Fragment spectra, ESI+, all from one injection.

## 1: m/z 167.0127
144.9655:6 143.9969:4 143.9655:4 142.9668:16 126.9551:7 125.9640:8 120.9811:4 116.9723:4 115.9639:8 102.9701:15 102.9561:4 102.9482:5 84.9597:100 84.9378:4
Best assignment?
Reads as inorganic or metal-containing ion. Observed at 6.6 min.

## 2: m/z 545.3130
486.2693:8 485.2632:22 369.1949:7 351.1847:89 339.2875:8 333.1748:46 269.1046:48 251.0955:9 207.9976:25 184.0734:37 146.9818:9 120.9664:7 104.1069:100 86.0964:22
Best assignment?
By mass alone: 104.1069 C5H14NO+, 86.0964 C5H12N+. Observed at 6.4 min.

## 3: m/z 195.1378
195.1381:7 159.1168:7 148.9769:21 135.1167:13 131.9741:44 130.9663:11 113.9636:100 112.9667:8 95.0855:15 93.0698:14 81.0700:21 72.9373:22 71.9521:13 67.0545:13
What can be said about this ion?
Ion C12H19O2+, likely [M+H]+ of C12H18O2; structure open. Much of the strong signal is not assigned to this ion. Observed at 6.5 min.

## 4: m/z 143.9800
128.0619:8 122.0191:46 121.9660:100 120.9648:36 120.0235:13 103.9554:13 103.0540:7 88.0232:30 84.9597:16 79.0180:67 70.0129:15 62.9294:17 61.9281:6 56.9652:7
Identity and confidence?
Reads as inorganic or metal-containing ion. Observed at 6.5 min.

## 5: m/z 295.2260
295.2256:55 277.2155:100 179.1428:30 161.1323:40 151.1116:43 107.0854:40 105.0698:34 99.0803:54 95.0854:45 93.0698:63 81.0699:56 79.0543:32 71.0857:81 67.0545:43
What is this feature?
Ion C18H31O3+, likely [M+H]+ of C18H30O3; structure open. Class: Fatty Acyls. Observed at 6.5 min.
Annotated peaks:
  67.0545 = C5H7+
  71.0857 = C5H11+
  79.0543 = C6H7+
  81.0699 = C6H9+
  93.0698 = C7H9+
  95.0854 = C7H11+
  99.0803 = C6H11O+
  105.0698 = C8H9+
  107.0854 = C8H11+
  151.1116 = C10H15O+
  161.1323 = C12H17+
  179.1428 = C12H19O+
  277.2155 = C18H29O2+
  295.2256 = C18H31O3+ precursor

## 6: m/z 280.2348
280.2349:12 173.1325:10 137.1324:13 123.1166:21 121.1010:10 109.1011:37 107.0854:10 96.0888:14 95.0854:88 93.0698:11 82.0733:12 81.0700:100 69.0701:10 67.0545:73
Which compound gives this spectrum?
Ion formula C18H31O2+; adduct and structure open. Class: Fatty Acyls. What was isolated is the M+1 isotope of that ion. Observed at 6.5 min.

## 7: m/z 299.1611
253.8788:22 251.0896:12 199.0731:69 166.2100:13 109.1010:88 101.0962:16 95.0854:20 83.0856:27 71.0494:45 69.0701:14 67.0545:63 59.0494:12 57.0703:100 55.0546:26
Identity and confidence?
[M+H]+ of C12H27O6P, probably Bis(2-butoxyethyl) hydrogen phosphate, CCCCOCCOP(=O)(O)OCCOCCCC. Class: Organic phosphoric acids and derivatives. A better scan would help confirm this. Observed at 6.5 min.
Annotated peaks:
  55.0546 = C4H7+
  57.0703 = C4H9+ (piece *CCCC)
  59.0494 = C3H7O+
  67.0545 = C5H7+
  69.0701 = C5H9+
  71.0494 = C4H7O+
  83.0856 = C6H11+
  95.0854 = C7H11+
  101.0962 = C6H13O+ (piece *CCOCCCC)
  109.1010 = C8H13+
  199.0731 = C6H16O5P+ (piece *OP(=O)(O)OCCOCCCC)
Ranked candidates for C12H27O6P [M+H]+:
  Bis(2-butoxyethyl) hydrogen phosphate, CCCCOCCOP(=O)(O)OCCOCCCC (87%)
  other (13%)

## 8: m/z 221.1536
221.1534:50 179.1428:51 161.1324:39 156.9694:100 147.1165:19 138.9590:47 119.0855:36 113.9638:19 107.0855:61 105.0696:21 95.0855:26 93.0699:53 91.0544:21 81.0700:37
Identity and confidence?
Ion formula C14H21O2+; adduct and structure open. Observed at 6.5 min.
Annotated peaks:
  81.0700 = C6H9+
  91.0544 = C7H7+
  93.0699 = C7H9+
  95.0855 = C7H11+
  105.0696 = C8H9+
  107.0855 = C8H11+
  119.0855 = C9H11+
  147.1165 = C11H15+
  161.1324 = C12H17+
  179.1428 = C12H19O+
  221.1534 = C14H21O2+ precursor

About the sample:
Organism or sample type: Mus musculus
MS platform: Q Exactive
Preparation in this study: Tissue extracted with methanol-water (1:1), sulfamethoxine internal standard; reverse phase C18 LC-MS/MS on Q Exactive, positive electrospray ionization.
This injection: method: C18 reverse phase, positive ESI, Q Exactive; material: vagina; extract: methanol-water (1:1); sex: female
Project: ABX 3D Mouse Plates 17-21
MassIVE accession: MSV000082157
